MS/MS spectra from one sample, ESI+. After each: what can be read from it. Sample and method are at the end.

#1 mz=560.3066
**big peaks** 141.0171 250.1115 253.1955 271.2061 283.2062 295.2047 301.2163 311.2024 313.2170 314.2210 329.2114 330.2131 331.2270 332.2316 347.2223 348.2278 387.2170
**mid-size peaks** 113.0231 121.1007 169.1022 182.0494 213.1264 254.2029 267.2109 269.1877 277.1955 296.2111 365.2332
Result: Best ion formula, uncertain: C27H46NO11+. Retention time: 4.0 min.
Possible structures for C27H42O11 [M+NH4]+ (probability): CC12CCC(O)CC1CCC1C2C(O)CC2(C)C1CCC2(O)C(=O)COC1OC(C(=O)O)C(O)C(O)C1O: 22% | CC12CCC(OC3OC(C(=O)O)C(O)C(O)C3O)CC1CCC1C2C(O)CC2(C)C1CCC2(O)C(=O)CO: 12% | not listed: 66%
Fragment ions: m/z 113.0231 C5H5O3+ | m/z 121.1007 C9H13+ | m/z 213.1264 C15H17O+ | m/z 253.1955 C19H25+ | m/z 254.2029 C19H26+• | m/z 267.2109 C20H27+ | m/z 271.2061 C19H27O+ | m/z 277.1955 C21H25+ | m/z 283.2062 C20H27O+ | m/z 295.2047 C21H27O+ | m/z 301.2163 C20H29O2+ | m/z 331.2270 C21H31O3+ | m/z 347.2223 C21H31O4+ | m/z 365.2332 C21H33O5+ (C6H13NO6 lost)

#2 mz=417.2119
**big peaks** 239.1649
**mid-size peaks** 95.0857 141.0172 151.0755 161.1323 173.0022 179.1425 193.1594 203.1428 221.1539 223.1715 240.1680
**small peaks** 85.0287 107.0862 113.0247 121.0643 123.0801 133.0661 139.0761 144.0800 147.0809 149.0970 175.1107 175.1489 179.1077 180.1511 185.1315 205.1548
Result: C20H33O9+; most likely C20H32O9 as [M+H]+. No structure assigned. Retention time: 4.0 min.
Fragment ions: m/z 85.0287 C4H5O2+ | m/z 95.0857 C7H11+ | m/z 141.0172 C6H5O4+ | m/z 151.0755 C9H11O2+ | m/z 161.1323 C12H17+ | m/z 179.1425 C12H19O+ | m/z 193.1594 C13H21O+ | m/z 203.1428 C14H19O+ | m/z 221.1539 C14H21O2+ (C6H12O7 lost) | m/z 239.1649 C14H23O3+ (C6H10O6 lost)

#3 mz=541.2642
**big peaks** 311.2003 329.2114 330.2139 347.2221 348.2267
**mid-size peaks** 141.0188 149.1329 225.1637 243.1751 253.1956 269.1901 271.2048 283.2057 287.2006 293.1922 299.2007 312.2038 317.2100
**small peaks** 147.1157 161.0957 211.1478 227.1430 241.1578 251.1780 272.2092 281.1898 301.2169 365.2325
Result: [M+H]+ of C27H40O11; a weak lead is CC12CCC(OC3OC(C(=O)O)C(O)C(O)C3O)CC1CCC1C2C(=O)CC2(C)C1CCC2(O)C(=O)CO or something close to it. Class: Steroids and steroid derivatives. Retention time: 4.1 min.
Possible structures for C27H40O11 [M+H]+ (probability): CC12CCC(OC3OC(C(=O)O)C(O)C(O)C3O)CC1CCC1C2C(=O)CC2(C)C1CCC2(O)C(=O)CO: 33% | CC12CCC(O)CC1CCC1C2C(=O)CC2(C)C1CCC2(O)C(=O)COC1OC(C(=O)O)C(O)C(O)C1O: 23% | not listed: 44%
Fragment ions: m/z 141.0188 C6H5O4+ | m/z 149.1329 C11H17+ | m/z 161.0957 C11H13O+ | m/z 225.1637 C17H21+ | m/z 243.1751 C17H23O+ | m/z 253.1956 C19H25+ | m/z 269.1901 C19H25O+ | m/z 271.2048 C19H27O+ | m/z 281.1898 C20H25O+ | m/z 283.2057 C20H27O+ | m/z 287.2006 C19H27O2+ | m/z 299.2007 C20H27O2+ | m/z 311.2003 C21H27O2+ | m/z 317.2100 C20H29O3+ | m/z 329.2114 C21H29O3+ | m/z 347.2221 C21H31O4+ (C6H10O7 lost) | m/z 365.2325 C21H33O5+ (C6H8O6 lost)

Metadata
Species: Homo sapiens
MS platform: maXis
Sample: treatment: storage in freezer for 3 months; material: urine
Data set: Urine Storage Study 5.16.22
